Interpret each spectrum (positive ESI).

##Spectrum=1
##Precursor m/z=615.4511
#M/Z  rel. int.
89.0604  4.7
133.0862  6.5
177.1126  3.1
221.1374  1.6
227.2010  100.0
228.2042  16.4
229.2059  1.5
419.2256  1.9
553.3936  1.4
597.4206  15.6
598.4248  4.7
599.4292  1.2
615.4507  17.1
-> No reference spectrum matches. Formula candidates: C40H59N2O3+ (score 0.61, explains 67%). Elutes at 6.2 min.

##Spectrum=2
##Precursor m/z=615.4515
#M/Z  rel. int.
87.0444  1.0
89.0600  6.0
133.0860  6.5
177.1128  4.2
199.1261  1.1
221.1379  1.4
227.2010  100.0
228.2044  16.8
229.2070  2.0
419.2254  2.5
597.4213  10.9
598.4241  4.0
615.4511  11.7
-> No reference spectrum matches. Formula candidates: C32H63N4O5S+ (score 0.13, explains 78%). Small ions: 89.0600 C4H9O2+. Elutes at 6.2 min.

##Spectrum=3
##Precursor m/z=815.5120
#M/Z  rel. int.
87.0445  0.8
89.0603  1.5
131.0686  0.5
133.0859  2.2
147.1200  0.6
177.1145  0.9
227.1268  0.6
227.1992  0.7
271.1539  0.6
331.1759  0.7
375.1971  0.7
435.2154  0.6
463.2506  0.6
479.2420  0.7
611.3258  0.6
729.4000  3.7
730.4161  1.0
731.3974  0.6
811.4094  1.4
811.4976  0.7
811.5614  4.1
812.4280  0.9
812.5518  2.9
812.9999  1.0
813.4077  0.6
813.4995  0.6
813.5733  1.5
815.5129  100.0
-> Best ion formula, uncertain: C41H76NaO14+. This ion alone may not settle the call. Elutes at 6.3 min.

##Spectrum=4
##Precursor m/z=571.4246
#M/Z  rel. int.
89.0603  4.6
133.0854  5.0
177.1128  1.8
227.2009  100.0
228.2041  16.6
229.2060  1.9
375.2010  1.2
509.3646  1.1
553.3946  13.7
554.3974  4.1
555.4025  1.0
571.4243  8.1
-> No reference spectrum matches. Formula candidates: C30H59N4O4S+ (score 0.14, explains 75%). Elutes at 6.3 min.

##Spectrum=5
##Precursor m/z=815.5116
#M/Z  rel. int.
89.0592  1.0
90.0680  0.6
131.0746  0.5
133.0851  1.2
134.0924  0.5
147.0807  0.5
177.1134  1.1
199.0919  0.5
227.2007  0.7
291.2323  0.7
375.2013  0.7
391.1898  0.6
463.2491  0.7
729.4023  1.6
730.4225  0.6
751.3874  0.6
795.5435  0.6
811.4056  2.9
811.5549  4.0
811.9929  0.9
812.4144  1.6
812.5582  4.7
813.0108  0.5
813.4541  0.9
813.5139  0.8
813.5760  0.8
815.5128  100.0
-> Best ion formula, uncertain: C41H76NaO14+. This ion alone may not settle the call. Elutes at 6.3 min.

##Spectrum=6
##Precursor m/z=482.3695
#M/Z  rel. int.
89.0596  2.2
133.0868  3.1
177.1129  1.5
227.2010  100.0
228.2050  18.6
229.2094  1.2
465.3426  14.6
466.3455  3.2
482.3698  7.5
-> [M+NH4]+ of C24H48O8; probably CCCCCCCCCCCC(=O)OCCOCCOCCOCCOCCOCCO or a near isomer. Likely class: Fatty Acyls. Elutes at 6.3 min.
Structure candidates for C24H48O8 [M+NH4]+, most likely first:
  CCCCCCCCCCCC(=O)OCCOCCOCCOCCOCCOCCO 0.77
  other 0.23
Assigned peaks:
  227.2010 = C14H27O2+
  465.3426 = C24H49O8+ (loss of NH3)
  482.3698 = C24H52NO8+ (precursor)

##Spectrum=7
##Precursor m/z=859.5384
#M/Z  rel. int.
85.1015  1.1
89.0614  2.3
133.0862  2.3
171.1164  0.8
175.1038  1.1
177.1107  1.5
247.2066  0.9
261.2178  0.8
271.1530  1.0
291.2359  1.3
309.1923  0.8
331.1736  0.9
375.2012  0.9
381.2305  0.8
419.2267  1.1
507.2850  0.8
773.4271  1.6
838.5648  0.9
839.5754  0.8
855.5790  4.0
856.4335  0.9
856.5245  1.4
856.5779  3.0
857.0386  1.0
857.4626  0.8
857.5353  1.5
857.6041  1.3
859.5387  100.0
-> Best ion formula, uncertain: C43H80NaO15+. This ion alone may not settle the call. Elutes at 6.3 min.

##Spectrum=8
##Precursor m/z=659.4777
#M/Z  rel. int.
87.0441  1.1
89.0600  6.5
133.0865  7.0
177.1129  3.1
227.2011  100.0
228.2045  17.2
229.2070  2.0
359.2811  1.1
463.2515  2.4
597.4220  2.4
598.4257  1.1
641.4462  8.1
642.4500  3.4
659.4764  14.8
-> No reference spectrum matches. Formula candidates: C34H67N4O6S+ (score 0.31, explains 79%); C42H63N2O4+ (score 0.11, explains 79%). Small ions: 89.0600 C4H9O2+. Elutes at 6.2 min.

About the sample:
Organism: Homo sapiens
Instrument: maXis impact HD
Study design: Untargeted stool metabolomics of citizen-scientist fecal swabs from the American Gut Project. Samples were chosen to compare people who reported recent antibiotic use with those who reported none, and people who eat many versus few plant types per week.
Material: stool (fecal swab)
Method: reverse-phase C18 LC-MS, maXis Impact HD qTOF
Extract: 90% ethanol-water
Project: American Gut Phase 1 - Metabolomics
MassIVE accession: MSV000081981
